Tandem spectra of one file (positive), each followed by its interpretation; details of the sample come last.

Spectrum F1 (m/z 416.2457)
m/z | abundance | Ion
55.0546 | 453 | C4H7+
67.0544 | 394 | C5H7+
69.0700 | 233 | C5H9+
71.0856 | 332 | C5H11+
76.0216 | 223 | C2H6NS+
79.0543 | 307 | C6H7+
81.0699 | 528 | C6H9+
86.0059 | 263 | C3H4NS+
91.0543 | 244 | C7H7+
93.0699 | 322 | C7H9+
95.0856 | 378 | C7H11+
97.1012 | 375 | C7H13+
107.0856 | 293 | C8H11+
122.0271 | 778 | C3H8NO2S+
125.0962 | 286 | C8H13O+
132.0114 | 420 | C4H6NO2S+
189.1123 | 237 | C9H17O4+
230.1209 | 669 | C11H20NO2S+
277.2163 | 991 | C18H29O2+
295.2270 | 446 | C18H31O3+
302.1419 | 371 | C14H24NO4S+
416.2477 | 999 | C21H38NO5S+ precursor
Result: Likely formula C21H37NO5S ([M+H]+, ion C21H38NO5S+). (p = 0.75). Retention 159 s.

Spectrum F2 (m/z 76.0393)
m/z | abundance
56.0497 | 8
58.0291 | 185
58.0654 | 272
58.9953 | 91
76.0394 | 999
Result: Likely formula C2H5NO2 ([M+H]+, ion C2H6NO2+). Retention 155 s.

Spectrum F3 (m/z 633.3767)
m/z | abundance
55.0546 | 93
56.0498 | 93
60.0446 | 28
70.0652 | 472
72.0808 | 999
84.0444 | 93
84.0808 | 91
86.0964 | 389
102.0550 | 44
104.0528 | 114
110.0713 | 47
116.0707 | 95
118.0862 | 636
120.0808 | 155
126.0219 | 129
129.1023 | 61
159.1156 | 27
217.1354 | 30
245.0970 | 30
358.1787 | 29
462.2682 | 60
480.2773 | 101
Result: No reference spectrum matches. No formula scored well. Low-mass fragments fit 129.1023 C6H13N2O+, 120.0808 C8H10N+, 118.0862 C5H12NO2+, 116.0707 C5H10NO2+, 86.0964 C5H12N+, 84.0808 C5H10N+, 84.0444 C4H6NO+, 72.0808 C4H10N+, 70.0652 C4H8N+, 56.0498 C3H6N+, 55.0546 C4H7+. Commonly read as 120.0808 (phenylalanine immonium), 86.0964 (leucine or isoleucine immonium), 70.0652 (proline immonium), though other structures fit. Retention 150 s.

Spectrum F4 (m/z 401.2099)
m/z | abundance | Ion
57.0702 | 114 | C4H9+
58.9952 | 149 | C2H3S+
67.0544 | 192 | C5H7+
69.0700 | 142 | C5H9+
72.0808 | 165 | C4H10N+
76.0215 | 144 | C2H6NS+
79.0542 | 194 | C6H7+
81.0698 | 234 | C6H9+
93.0699 | 141 | C7H9+
95.0855 | 225 | C7H11+
116.0164 | 238 | C4H6NOS+
145.0608 | 118 | C5H9N2O3+
162.0218 | 256 | C5H8NO3S+
179.0485 | 374 | 
222.1851 | 999 | C14H24NO+
223.1692 | 264 | C14H23O2+
240.1954 | 193 | C14H26NO2+
262.1802 | 185 | C16H24NO2+
280.1729 | 491 | C16H26NOS+
308.1676 | 947 | C17H26NO2S+ (C2H7NO3 lost)
383.1998 | 112 | C19H31N2O4S+ (H2O lost)
401.2097 | 676 | C19H33N2O5S+ precursor
Result: Likely formula C19H32N2O5S ([M+H]+, ion C19H33N2O5S+). This scan alone may not settle the call. (p = 0.75). Retention 158 s.

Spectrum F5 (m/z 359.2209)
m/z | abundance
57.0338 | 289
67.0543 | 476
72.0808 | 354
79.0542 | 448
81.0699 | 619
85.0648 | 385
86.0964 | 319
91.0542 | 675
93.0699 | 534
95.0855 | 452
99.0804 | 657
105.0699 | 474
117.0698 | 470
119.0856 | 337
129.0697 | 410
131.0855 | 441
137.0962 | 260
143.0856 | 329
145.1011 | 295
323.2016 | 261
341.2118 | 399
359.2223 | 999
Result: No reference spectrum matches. No formula scored well. Losses from the precursor: H2O to 341.2118. Low-mass fragments fit 145.1011 C11H13+, 143.0856 C11H11+, 137.0962 C9H13O+, 131.0855 C10H11+, 129.0697 C10H9+, 119.0856 C9H11+, 117.0698 C9H9+, 105.0699 C8H9+, 99.0804 C6H11O+, 95.0855 C7H11+, 93.0699 C7H9+, 91.0542 C7H7+, 86.0964 C5H12N+, 85.0648 C5H9O+, 81.0699 C6H9+, 79.0542 C6H7+, 72.0808 C4H10N+, 67.0543 C5H7+, 57.0338 C3H5O+. Commonly read as 91.0542 (benzyl or tropylium), 86.0964 (leucine or isoleucine immonium), though other structures fit. Retention 156 s.

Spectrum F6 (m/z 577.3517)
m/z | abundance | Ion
62.0603 | 992 | C2H8NO+
70.0652 | 131 | C4H8N+
81.0699 | 76 | C6H9+
86.0964 | 121 | C5H12N+
105.0699 | 85 | C8H9+
107.0856 | 78 | C8H11+
126.0220 | 563 | C2H8NO3S+
133.1014 | 82 | C10H13+
145.1013 | 96 | C11H13+
157.1013 | 82 | C12H13+
159.1167 | 109 | C12H15+
199.1482 | 105 | C15H19+
208.0639 | 112 | C7H14NO4S+
209.1325 | 187 | 
213.1638 | 98 | C16H21+
227.1431 | 140 | C16H19O+
319.2416 | 177 | C16H35N2O2S+
337.2523 | 316 | C16H37N2O3S+
462.2670 | 999 | C26H40NO4S+
463.2701 | 96 | 
480.2777 | 359 | C26H42NO5S+ (C2H11NO3 lost)
498.2880 | 103 | C26H44NO6S+ (C2H9NO2 lost)
Result: Ion formula probably C28H53N2O8S+. (p = 0.69). Retention 153 s.
Candidates for C28H49NO8S [M+NH4]+, with the chance of each: 0.12 CC(CCC(=O)NCCS(=O)(=O)O)C1CCC2C3C(O)CC4CC(OCCO)CCC4(C)C3CC(O)C12C (in silico); 0.88 none of these

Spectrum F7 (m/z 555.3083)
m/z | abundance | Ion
57.0338 | 28 | 
58.0654 | 45 | C3H8N+
60.0810 | 137 | C3H10N+
67.0543 | 68 | C5H7+
79.0542 | 79 | C6H7+
81.0699 | 63 | C6H9+
84.0444 | 34 | 
84.0808 | 88 | C5H10N+
85.0284 | 999 | C4H5O2+
91.0542 | 130 | C7H7+
93.0699 | 56 | C7H9+
95.0855 | 45 | C7H11+
105.0699 | 100 | C8H9+
119.0855 | 94 | C9H11+
122.0270 | 64 | C3H8NO2S+
130.0499 | 43 | C5H8NO3+
130.0863 | 81 | C6H12NO2+
133.1012 | 55 | C10H13+
144.1018 | 92 | C7H14NO2+
189.1637 | 37 | 
333.2057 | 62 | 
555.3104 | 697 | C26H48N2NaO7S+ precursor
Result: Ion formula probably C26H48N2NaO7S+. This ion alone may not settle the call. (p = 0.55). Retention 159 s.

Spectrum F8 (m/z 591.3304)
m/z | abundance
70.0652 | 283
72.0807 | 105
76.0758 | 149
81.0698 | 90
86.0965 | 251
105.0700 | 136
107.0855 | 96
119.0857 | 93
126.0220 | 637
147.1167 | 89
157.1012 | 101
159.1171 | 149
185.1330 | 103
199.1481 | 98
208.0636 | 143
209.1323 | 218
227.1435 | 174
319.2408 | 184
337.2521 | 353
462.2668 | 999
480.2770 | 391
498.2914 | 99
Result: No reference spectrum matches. No formula scored well. Low-mass fragments fit 159.1171 C12H15+, 157.1012 C12H13+, 147.1167 C11H15+, 119.0857 C9H11+, 107.0855 C8H11+, 105.0700 C8H9+, 86.0965 C5H12N+, 81.0698 C6H9+, 76.0758 C3H10NO+, 72.0807 C4H10N+, 70.0652 C4H8N+. Commonly read as 86.0965 (leucine or isoleucine immonium), 70.0652 (proline immonium), though other structures fit. Retention 154 s.

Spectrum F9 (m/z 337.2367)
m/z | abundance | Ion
67.0543 | 357 | C5H7+
79.0542 | 224 | C6H7+
81.0699 | 340 | C6H9+
87.0440 | 209 | C4H7O2+
91.0542 | 287 | C7H7+
93.0699 | 272 | C7H9+
95.0855 | 236 | C7H11+
105.0699 | 334 | C8H9+
107.0855 | 187 | C8H11+
117.0698 | 184 | C9H9+
119.0855 | 249 | C9H11+
129.0699 | 197 | C10H9+
131.0855 | 293 | C10H11+
143.0856 | 251 | C11H11+
145.1011 | 247 | C11H13+
157.1011 | 276 | C12H13+
171.1168 | 258 | C13H15+
183.1169 | 241 | C14H15+
209.1325 | 999 | 
227.1430 | 399 | 
301.2160 | 600 | C20H29O2+ (2 H2O lost)
319.2439 | 491 | 
Result: The ion is C20H33O4+. (p = 1.00). Retention 156 s.
Candidates, with the chance of each: 0.30 PGB1, CCCCCC(O)C=CC1=C(CCCCCCC(=O)O)C(=O)CC1 as [M+H]+; 0.27 dinoprost, CCCCCC(O)C=CC1C(O)CC(O)C1CC=CCCCC(=O)O as [M+H-H2O]+; 0.03 CCC(=O)CCC(O)C=CC1C(O)CC(O)C1CC=CCCCCO as [M+H-H2O]+ (in silico); 0.40 none of these

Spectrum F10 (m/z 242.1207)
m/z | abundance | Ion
55.0546 | 169 | C4H7+
58.9953 | 380 | C2H3S+
67.0543 | 395 | C5H7+
69.0700 | 278 | C5H9+
70.0651 | 143 | C4H8N+
79.0543 | 820 | C6H7+
81.0699 | 170 | C6H9+
84.0446 | 155 | C4H6NO+
86.0059 | 220 | C3H4NS+
86.0965 | 260 | C5H12N+
88.0215 | 582 | C3H6NS+
91.0542 | 430 | C7H7+
93.0699 | 999 | C7H9+
95.0856 | 628 | C7H11+
107.0854 | 154 | C8H11+
111.0264 | 389 | C6H7S+
119.0856 | 544 | C9H11+
121.1011 | 502 | C9H13+
132.0113 | 245 | C4H6NO2S+
134.0269 | 221 | C4H8NO2S+
138.1276 | 258 | C9H16N+
242.1208 | 946 | C12H20NO2S+ precursor
Result: Ion formula probably C12H20NO2S+. This scan alone may not settle the call. (p = 0.78). Retention 151 s.

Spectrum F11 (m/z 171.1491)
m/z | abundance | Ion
55.0546 | 136 | C4H7+
56.0499 | 34 | 
69.0700 | 52 | C5H9+
72.0444 | 493 | C3H6NO+ (C6H13N lost)
72.0808 | 147 | C4H10N+ (C5H9NO lost)
83.0855 | 119 | C6H11+ (C3H8N2O lost)
84.0444 | 999 | C4H6NO+ (C5H13N lost)
86.0964 | 130 | C5H12N+ (C4H7NO lost)
89.0709 | 417 | C3H9N2O+ (C6H10 lost)
97.0648 | 45 | C6H9O+ (C3H10N2 lost)
98.0601 | 25 | 
98.0965 | 49 | C6H12N+ (C3H7NO lost)
100.0758 | 29 | 
107.0855 | 30 | 
111.0805 | 31 | 
125.0962 | 31 | 
126.0546 | 33 | 
126.0912 | 69 | C7H12NO+ (C2H7N lost)
130.0499 | 710 | 
143.0855 | 42 | 
143.1177 | 51 | C7H15N2O+ (C2H4 lost)
171.1491 | 540 | C9H19N2O+ precursor
Result: Ion formula probably C9H19N2O+. (p = 0.57). Retention 152 s.

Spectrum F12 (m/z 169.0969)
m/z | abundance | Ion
67.0544 | 72 | C5H7+
70.0652 | 752 | C4H8N+ (C4H5NO2 lost)
72.0444 | 88 | C3H6NO+ (C5H7NO lost)
79.0543 | 57 | C6H7+ (C2H6N2O2 lost)
81.0699 | 113 | C6H9+ (C2H4N2O2 lost)
84.0444 | 96 | C4H6NO+ (C4H7NO lost)
93.0699 | 60 | C7H9+ (CH4N2O2 lost)
95.0855 | 121 | C7H11+ (CH2N2O2 lost)
98.0601 | 309 | C5H8NO+ (C3H5NO lost)
99.0554 | 130 | C4H7N2O+ (C4H6O lost)
105.0698 | 45 | 
109.0648 | 44 | C7H9O+ (CH4N2O lost)
109.1010 | 54 | 
110.0602 | 46 | C6H8NO+ (C2H5NO lost)
123.0803 | 83 | 
123.1172 | 49 | 
141.0544 | 44 | 
141.0676 | 53 | 
141.1022 | 110 | C7H13N2O+ (CO lost)
151.0866 | 44 | C8H11N2O+ (H2O lost)
152.0704 | 56 | C8H10NO2+ (NH3 lost)
169.0972 | 999 | C8H13N2O2+ precursor
Result: Tentatively Cyclo(-Ala-Pro), CC1N=C(O)C2CCCN2C1=O (C8H12N2O2, [M+H]+). (p = 0.63). Retention 154 s.
Candidates for C8H12N2O2 [M+H]+, with the chance of each: 0.63 Cyclo(-Ala-Pro), CC1N=C(O)C2CCCN2C1=O; 0.03 3-methyl-6-prop-2-enylpiperazine-2,5-dione, C=CCC1NC(=O)C(C)NC1=O; 0.34 none of these

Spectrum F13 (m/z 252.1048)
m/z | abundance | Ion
58.9952 | 135 | C2H3S+
79.0541 | 80 | C6H7+
81.0697 | 76 | C6H9+
86.0057 | 88 | C3H4NS+
86.9899 | 67 | C3H3OS+
88.0393 | 92 | C3H6NO2+
93.0700 | 115 | C7H9+
107.0856 | 52 | C8H11+
119.0729 | 47 | 
133.1010 | 83 | C10H13+
135.1170 | 53 | C10H15+
136.0618 | 830 | 
145.0285 | 59 | C9H5O2+
148.1120 | 651 | C10H14N+
149.1323 | 70 | C11H17+
159.1041 | 57 | 
163.0571 | 86 | C10H11S+ (C3H7NO2 lost)
172.1117 | 58 | C12H14N+ (CH4O2S lost)
177.0544 | 115 | 
177.1273 | 48 | C12H17O+ (CHNOS lost)
206.1001 | 168 | C12H16NS+ (CH2O2 lost)
252.1053 | 999 | C13H18NO2S+ precursor
Result: Likely formula C13H17NO2S ([M+H]+, ion C13H18NO2S+). (p = 0.93). Retention 153 s.
Candidates for C13H17NO2S [M+H]+, with the chance of each: 0.21 CCCc1ccc(C2NC(C(=O)O)CS2)cc1 (in silico); 0.79 none of these

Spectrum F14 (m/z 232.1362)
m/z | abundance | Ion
55.0182 | 40 | C3H3O+
55.0546 | 109 | C4H7+
58.9953 | 376 | C2H3S+
67.0544 | 317 | C5H7+
69.0700 | 343 | C5H9+
76.0216 | 139 | C2H6NS+
81.0699 | 51 | C6H9+
83.0855 | 39 | C6H11+
86.9899 | 141 | C3H3OS+
87.0263 | 297 | C4H7S+
88.0215 | 34 | C3H6NS+
88.0393 | 35 | C3H6NO2+
101.0420 | 87 | C5H9S+
105.0005 | 83 | C3H5O2S+
109.1012 | 178 | C8H13+
116.0529 | 74 | C5H10NS+
128.1434 | 514 | C8H18N+
143.0891 | 34 | C8H15S+ (C3H7NO2 lost)
169.1049 | 32 | C10H17S+ (CH5NO2 lost)
186.1311 | 245 | C10H20NS+ (CH2O2 lost)
215.1101 | 667 | C11H19O2S+ (NH3 lost)
232.1366 | 999 | C11H22NO2S+ precursor
Result: Likely 2-heptyl-1,3-thiazolidine-4-carboxylic acid, CCCCCCCC1NC(C(=O)O)CS1 (C11H21NO2S, [M+H]+). Class: Carboxylic acids and derivatives. (p = 0.71). Retention 152 s.
Candidates for C11H21NO2S [M+H]+, with the chance of each: 0.71 2-heptyl-1,3-thiazolidine-4-carboxylic acid, CCCCCCCC1NC(C(=O)O)CS1; 0.03 2-heptan-3-yl-1,3-thiazolidine-4-carboxylic acid, CCCCC(CC)C1NC(C(=O)O)CS1; 0.26 none of these

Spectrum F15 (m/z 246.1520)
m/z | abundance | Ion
55.0182 | 29 | C3H3O+
55.0545 | 146 | C4H7+
57.0702 | 56 | C4H9+
58.9952 | 312 | C2H3S+
67.0543 | 171 | C5H7+
69.0699 | 204 | C5H9+
76.0215 | 110 | C2H6NS+
81.0699 | 303 | C6H9+
83.0855 | 113 | C6H11+
86.9899 | 118 | C3H3OS+
87.0263 | 246 | C4H7S+
88.0215 | 36 | C3H6NS+
88.0393 | 32 | C3H6NO2+
101.0419 | 86 | C5H9S+
105.0005 | 66 | C3H5O2S+
116.0528 | 61 | C5H10NS+
123.1168 | 47 | C9H15+
142.1590 | 395 | C9H20N+
157.1044 | 34 | C9H17S+ (C3H7NO2 lost)
200.1467 | 190 | C11H22NS+ (CH2O2 lost)
229.1256 | 521 | C12H21O2S+ (NH3 lost)
246.1521 | 999 | C12H24NO2S+ precursor
Result: Likely 2-octyl-1,3-thiazolidine-4-carboxylic acid, CCCCCCCCC1NC(C(=O)O)CS1 (C12H23NO2S, [M+H]+). (p = 0.70). Retention 156 s.
Candidates for C12H23NO2S [M+H]+, with the chance of each: 0.70 2-octyl-1,3-thiazolidine-4-carboxylic acid, CCCCCCCCC1NC(C(=O)O)CS1; 0.30 none of these

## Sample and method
Species: Mus musculus
Mass spectrometer: Q Exactive
Distance from anus: 35 cm
Health: healthy
Setting: jejunum
Material: small intestine tissue
Method: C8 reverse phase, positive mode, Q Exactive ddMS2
Time: 89 days post infection
Treatment: uninfected control
Project: Mice GIMap Small-Intestine Positive
